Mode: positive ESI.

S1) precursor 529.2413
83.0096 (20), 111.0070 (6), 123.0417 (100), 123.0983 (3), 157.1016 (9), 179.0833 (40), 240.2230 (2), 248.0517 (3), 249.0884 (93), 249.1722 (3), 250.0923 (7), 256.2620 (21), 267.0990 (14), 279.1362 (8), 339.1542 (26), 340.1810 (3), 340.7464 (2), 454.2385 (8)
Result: Ion formula probably C27H38NaO9+. Eluted at 174 s.
Candidates for C27H38O9 [M+Na]+, with the chance of each: 0.21 CC=C(C)C(=O)OC1C=C(C)C2C3OC(=O)C(C)(O)C3C(OC(=O)C(C)CC)CC(C)(OC(C)=O)C12; 0.79 something else
Annotated peaks: 83.0096 = C2H4NaO2+; 111.0070 = C5H3O3+; 123.0417 = C5H8NaO2+; 157.1016 = C12H13+; 249.0884 = C15H14NaO2+; 339.1542 = C19H24NaO4+

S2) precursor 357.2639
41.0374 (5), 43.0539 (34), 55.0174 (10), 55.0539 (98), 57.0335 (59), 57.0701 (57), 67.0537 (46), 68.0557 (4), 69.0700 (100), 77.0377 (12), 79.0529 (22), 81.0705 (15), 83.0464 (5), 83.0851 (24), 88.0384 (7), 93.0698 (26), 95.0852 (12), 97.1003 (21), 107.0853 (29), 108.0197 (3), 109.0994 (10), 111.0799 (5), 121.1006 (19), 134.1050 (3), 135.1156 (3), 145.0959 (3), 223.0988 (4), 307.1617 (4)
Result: Ion C20H37O5+, likely [M+H]+ of C20H36O5; structure open. Eluted at 173 s.
Annotated peaks: 41.0374 = C3H5+; 43.0539 = C3H7+; 55.0174 = C3H3O+; 55.0539 = C4H7+; 57.0335 = C3H5O+; 57.0701 = C4H9+; 67.0537 = C5H7+; 69.0700 = C5H9+; 77.0377 = C6H5+; 79.0529 = C6H7+; 81.0705 = C6H9+; 83.0851 = C6H11+; 93.0698 = C7H9+; 95.0852 = C7H11+; 97.1003 = C7H13+; 107.0853 = C8H11+; 111.0799 = C7H11O+; 121.1006 = C9H13+

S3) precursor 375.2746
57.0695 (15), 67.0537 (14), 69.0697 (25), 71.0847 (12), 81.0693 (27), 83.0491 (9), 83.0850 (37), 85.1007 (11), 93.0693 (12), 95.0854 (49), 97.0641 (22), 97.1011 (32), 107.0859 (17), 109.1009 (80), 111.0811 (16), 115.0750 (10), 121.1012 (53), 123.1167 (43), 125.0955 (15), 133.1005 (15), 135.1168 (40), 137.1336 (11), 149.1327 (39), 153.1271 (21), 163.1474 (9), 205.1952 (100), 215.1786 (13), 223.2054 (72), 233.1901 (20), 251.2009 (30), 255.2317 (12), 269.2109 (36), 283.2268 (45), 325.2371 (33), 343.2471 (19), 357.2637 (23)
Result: Ion C20H39O6+, likely [M+H]+ of C20H38O6; structure open. Eluted at 173 s.
Candidates for C20H38O6 [M+H]+, with the chance of each: 0.21 COC(=O)CCCCCCCCCCCCCCC(=O)OCC(O)CO (in silico); 0.79 something else
Annotated peaks: 57.0695 = C4H9+; 67.0537 = C5H7+; 69.0697 = C5H9+; 71.0847 = C5H11+; 81.0693 = C6H9+; 83.0491 = C5H7O+; 83.0850 = C6H11+; 85.1007 = C6H13+; 93.0693 = C7H9+; 95.0854 = C7H11+; 97.0641 = C6H9O+; 97.1011 = C7H13+; 107.0859 = C8H11+; 109.1009 = C8H13+; 111.0811 = C7H11O+; 115.0750 = C6H11O2+; 121.1012 = C9H13+; 123.1167 = C9H15+; 125.0955 = C8H13O+; 133.1005 = C10H13+; 135.1168 = C10H15+; 149.1327 = C11H17+; 153.1271 = C10H17O+; 163.1474 = C12H19+; 205.1952 = C15H25+; 223.2054 = C15H27O+; 255.2317 = C16H31O2+; 269.2109 = C16H29O3+; 283.2268 = C17H31O3+ (loss of C3H8O3); 325.2371 = C19H33O4+ (loss of CH6O2); 343.2471 = C19H35O5+ (loss of CH4O); 357.2637 = C20H37O5+ (loss of H2O)

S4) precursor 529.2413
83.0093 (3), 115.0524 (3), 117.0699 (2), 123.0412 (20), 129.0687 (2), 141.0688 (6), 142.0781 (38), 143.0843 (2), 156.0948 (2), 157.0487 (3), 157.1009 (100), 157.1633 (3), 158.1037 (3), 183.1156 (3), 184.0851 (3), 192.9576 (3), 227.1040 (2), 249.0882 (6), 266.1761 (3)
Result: Ion C27H38NaO9+, likely [M+Na]+ of C27H38O9; structure open. This scan alone may not settle the call. Eluted at 172 s.
Candidates for C27H38O9 [M+Na]+, with the chance of each: 0.10 CC=C(C)C(=O)OC1C=C(C)C2C3OC(=O)C(C)(O)C3C(OC(=O)C(C)CC)CC(C)(OC(C)=O)C12; 0.04 CC=C(C)C(=O)OC1CC2C(=C1C)C1OC(=O)C(C)(O)C1C(OC(=O)C(C)CC)CC2(C)OC(C)=O; 0.86 something else
Annotated peaks: 123.0412 = C5H8NaO2+; 141.0688 = C11H9+; 142.0781 = C11H10+•; 157.1009 = C12H13+; 249.0882 = C15H14NaO2+

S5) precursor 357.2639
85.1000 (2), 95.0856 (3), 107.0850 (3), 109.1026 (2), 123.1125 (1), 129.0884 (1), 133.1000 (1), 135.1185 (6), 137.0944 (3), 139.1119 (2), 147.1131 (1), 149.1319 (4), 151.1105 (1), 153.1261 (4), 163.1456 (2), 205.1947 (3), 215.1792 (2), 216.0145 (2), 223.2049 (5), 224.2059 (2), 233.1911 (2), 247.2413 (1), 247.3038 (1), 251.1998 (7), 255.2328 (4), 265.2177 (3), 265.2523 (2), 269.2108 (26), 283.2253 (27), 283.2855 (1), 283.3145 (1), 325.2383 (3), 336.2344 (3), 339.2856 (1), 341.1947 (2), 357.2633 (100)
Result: Ion C20H37O5+, likely [M+H]+ of C20H36O5; structure open. This scan alone may not settle the call. Eluted at 173 s.
Annotated peaks: 85.1000 = C6H13+; 95.0856 = C7H11+; 107.0850 = C8H11+; 133.1000 = C10H13+; 139.1119 = C9H15O+; 149.1319 = C11H17+; 153.1261 = C10H17O+; 205.1947 = C15H25+; 223.2049 = C15H27O+; 247.2413 = C18H31+; 251.1998 = C16H27O2+; 255.2328 = C16H31O2+; 265.2523 = C18H33O+ (loss of C2H4O4); 269.2108 = C16H29O3+ (loss of C4H8O2); 283.2253 = C17H31O3+ (loss of C3H6O2); 325.2383 = C19H33O4+ (loss of CH4O); 357.2633 = C20H37O5+ (precursor)

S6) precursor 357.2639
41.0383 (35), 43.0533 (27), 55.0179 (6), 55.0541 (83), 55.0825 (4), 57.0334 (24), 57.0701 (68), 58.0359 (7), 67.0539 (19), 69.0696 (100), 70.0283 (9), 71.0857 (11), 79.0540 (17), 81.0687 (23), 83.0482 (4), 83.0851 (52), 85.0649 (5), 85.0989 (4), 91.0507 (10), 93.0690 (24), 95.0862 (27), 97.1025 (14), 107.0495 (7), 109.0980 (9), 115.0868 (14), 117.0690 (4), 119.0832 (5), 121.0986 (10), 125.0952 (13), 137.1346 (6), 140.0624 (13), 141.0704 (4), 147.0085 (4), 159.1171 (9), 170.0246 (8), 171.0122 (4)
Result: Ion formula probably C20H37O5+. Eluted at 170 s.
Annotated peaks: 41.0383 = C3H5+; 43.0533 = C3H7+; 55.0179 = C3H3O+; 55.0541 = C4H7+; 57.0334 = C3H5O+; 57.0701 = C4H9+; 67.0539 = C5H7+; 69.0696 = C5H9+; 71.0857 = C5H11+; 79.0540 = C6H7+; 81.0687 = C6H9+; 83.0482 = C5H7O+; 83.0851 = C6H11+; 85.0649 = C5H9O+; 93.0690 = C7H9+; 95.0862 = C7H11+; 107.0495 = C7H7O+; 117.0690 = C9H9+; 125.0952 = C8H13O+; 140.0624 = C11H8+•; 141.0704 = C11H9+; 159.1171 = C12H15+

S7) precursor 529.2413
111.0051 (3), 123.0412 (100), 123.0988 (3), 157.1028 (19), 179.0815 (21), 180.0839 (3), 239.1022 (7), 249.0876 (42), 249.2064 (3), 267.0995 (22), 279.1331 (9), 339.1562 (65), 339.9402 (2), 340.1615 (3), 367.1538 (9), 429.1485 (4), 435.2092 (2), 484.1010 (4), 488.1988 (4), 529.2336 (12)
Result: Ion formula probably C27H38NaO9+. Eluted at 174 s.
Candidates for C27H38O9 [M+Na]+, with the chance of each: 0.21 CC=C(C)C(=O)OC1C=C(C)C2C3OC(=O)C(C)(O)C3C(OC(=O)C(C)CC)CC(C)(OC(C)=O)C12; 0.79 something else
Annotated peaks: 123.0412 = C5H8NaO2+; 239.1022 = C14H16NaO2+; 249.0876 = C15H14NaO2+; 279.1331 = C17H20NaO2+; 529.2336 = C27H38NaO9+ (precursor)

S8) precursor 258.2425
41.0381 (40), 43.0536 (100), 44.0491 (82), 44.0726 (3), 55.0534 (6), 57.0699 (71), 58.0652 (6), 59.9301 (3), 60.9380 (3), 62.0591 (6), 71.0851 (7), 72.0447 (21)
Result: Ion C15H32NO2+, likely [M+H]+ of C15H31NO2; structure open. Class: Carboxylic acids and derivatives. Eluted at 174 s.
Annotated peaks: 41.0381 = C3H5+; 43.0536 = C3H7+; 44.0491 = C2H6N+; 55.0534 = C4H7+; 57.0699 = C4H9+; 58.0652 = C3H8N+; 62.0591 = C2H8NO+; 71.0851 = C5H11+; 72.0447 = C3H6NO+

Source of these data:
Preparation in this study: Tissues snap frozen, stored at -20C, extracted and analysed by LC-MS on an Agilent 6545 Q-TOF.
Run type: standard
Data set: Thapsia Chemical Defense
Keywords: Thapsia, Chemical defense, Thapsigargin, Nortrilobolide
